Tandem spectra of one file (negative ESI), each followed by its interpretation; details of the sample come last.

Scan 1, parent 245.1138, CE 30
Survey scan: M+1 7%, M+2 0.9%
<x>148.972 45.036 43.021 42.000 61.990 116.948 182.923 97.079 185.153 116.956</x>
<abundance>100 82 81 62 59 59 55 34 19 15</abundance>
Small ions: 97.079 C5H9N2-, 45.036 C2H5O-. Formula: undetermined. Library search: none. Elutes at 4.9 min.

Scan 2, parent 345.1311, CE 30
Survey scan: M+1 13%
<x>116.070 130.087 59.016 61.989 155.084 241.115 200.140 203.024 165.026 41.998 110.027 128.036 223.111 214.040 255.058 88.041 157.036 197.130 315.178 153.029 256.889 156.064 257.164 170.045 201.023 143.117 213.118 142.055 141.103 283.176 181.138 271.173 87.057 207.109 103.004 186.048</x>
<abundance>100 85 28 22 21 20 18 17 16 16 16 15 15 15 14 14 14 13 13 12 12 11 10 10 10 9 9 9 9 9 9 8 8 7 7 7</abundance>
Small ions: 116.070 C5H10NO2-, 103.004 C3H3O4-, 88.041 C3H6NO2-, 87.057 C3H7N2O-. Formula: undetermined. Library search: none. Elutes at 4.9 min.

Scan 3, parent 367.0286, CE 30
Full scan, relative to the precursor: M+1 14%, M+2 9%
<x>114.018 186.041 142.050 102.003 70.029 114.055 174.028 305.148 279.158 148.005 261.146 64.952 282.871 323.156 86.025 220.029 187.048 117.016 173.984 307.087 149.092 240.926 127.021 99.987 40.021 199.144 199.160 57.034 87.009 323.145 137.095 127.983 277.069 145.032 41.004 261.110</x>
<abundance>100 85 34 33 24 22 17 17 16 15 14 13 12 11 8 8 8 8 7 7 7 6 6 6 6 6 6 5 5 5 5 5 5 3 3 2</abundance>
Small ions: 114.018 C4H4NO3-, 87.009 C3H3O3-, 86.025 C3H4NO2-, 70.029 C3H4NO-, 57.034 C3H5O-, 40.021 C2H2N-. Formula: undetermined. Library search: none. Elutes at 4.9 min.

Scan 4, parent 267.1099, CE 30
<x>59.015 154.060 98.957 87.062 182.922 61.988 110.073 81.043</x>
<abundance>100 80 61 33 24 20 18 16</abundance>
Ion formula probably C11H15N4O4-. Much of the strong signal is not assigned to this ion. The spectrum may be mixed. Elutes at 5.0 min.

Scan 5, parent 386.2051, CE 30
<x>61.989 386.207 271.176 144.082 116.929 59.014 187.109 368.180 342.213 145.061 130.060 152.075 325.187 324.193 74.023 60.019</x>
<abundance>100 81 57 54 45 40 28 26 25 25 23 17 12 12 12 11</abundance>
Mass differences fit CO2 to 342.213. Small ions: 59.014 C2H3O2-. Formula: undetermined. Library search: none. Elutes at 5.0 min.

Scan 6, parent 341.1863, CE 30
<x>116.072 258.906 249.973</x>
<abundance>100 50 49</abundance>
<ann>"C5H10NO2-" "" ""</ann>
Ion formula probably C20H25N2O3-. Confidence 0.64. The spectrum may be mixed. Elutes at 5.1 min.

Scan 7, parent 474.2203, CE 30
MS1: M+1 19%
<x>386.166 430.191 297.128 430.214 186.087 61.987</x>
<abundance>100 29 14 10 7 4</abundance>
<ann>"C15H24N5O7- (C4H8O2 lost)" "C17H28N5O8- (C2H4O lost)" "C10H21N2O8-" "" "C7H12N3O3-" ""</ann>
Ion formula probably C19H32N5O9-. Confidence 0.68. Elutes at 5.0 min.

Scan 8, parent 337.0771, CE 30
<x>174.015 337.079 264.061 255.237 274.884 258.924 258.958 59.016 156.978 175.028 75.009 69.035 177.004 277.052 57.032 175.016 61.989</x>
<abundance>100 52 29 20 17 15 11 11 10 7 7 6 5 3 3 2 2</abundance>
[M-H]- of C12H18O11; probably ascorbyl glucoside, O=C1OC(C(O)CO)C(O)=C1OC1OC(CO)C(O)C(O)C1O or a near isomer. Elutes at 4.8 min.

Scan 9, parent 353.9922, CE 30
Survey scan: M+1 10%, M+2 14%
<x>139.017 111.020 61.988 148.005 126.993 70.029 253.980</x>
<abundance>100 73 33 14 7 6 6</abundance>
Small ions: 70.029 C3H4NO-. Formula candidates: C13H10NO7P2-, score 0.24. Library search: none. Elutes at 5.1 min.

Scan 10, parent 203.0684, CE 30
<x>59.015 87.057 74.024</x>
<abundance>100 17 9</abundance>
<ann>"C2H3O2-" "C3H7N2O-" "C2H4NO2-"</ann>
C7H11N2O5-; most likely C7H12N2O5 as [M-H]-. No structure assigned. Confidence 0.84. The spectrum may be mixed. Elutes at 4.9 min.

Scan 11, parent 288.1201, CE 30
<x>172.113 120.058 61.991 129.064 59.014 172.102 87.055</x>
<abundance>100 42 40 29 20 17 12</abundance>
Small ions: 87.055 C3H7N2O-, 59.014 C2H3O2-. Formula: undetermined. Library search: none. Elutes at 4.9 min.

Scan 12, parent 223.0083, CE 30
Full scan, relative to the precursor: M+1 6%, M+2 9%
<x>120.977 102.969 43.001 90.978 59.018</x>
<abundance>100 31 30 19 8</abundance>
Formula candidates: C7H11O4S2-, score 0.18. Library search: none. Elutes at 5.0 min.

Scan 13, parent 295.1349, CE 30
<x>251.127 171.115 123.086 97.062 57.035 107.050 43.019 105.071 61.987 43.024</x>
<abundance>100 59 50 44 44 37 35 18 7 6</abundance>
Small ions: 57.035 C3H5O-, 43.019 C2H3O-. Formula: undetermined. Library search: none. Elutes at 4.9 min.

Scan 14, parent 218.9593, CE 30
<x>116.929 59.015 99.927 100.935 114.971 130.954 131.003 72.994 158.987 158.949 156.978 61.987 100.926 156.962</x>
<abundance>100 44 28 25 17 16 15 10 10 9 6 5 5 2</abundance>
Reads as inorganic or metal-containing ion. This scan alone may not settle the call. Confidence 0.78. The spectrum may be mixed. Elutes at 5.0 min.

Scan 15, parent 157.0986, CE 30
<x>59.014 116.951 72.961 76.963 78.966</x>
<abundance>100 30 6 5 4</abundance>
Small ions: 59.014 C2H3O2-. Formula candidates: C7H13N2O2-, score 0.27. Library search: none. The spectrum may be mixed. Elutes at 5.1 min.

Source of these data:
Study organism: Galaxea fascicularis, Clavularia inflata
Acquired on: ABI Sciex 6600 TripleTOF
Preparation in this study: Frozen holobiont ground, extracted with methanol/acetonitrile/water (2:2:1), dried, reconstituted in acetonitrile/water; HILIC (BEH Amide) LC-MS/MS on TripleTOF 6600, IDA, positive and negative modes.
Study design: Two symbiotic corals, the stony coral Galaxea fascicularis and the soft coral Clavularia inflata, were exposed to acute heat stress (33 °C for 72 h) or kept at 27 °C. Whole holobiont metabolomes were compared to identify lineage-specific thermal responses.
Run details: time: 72 h; material: whole coral holobiont; method: HILIC, negative mode; treatment: control (27 °C)
Title: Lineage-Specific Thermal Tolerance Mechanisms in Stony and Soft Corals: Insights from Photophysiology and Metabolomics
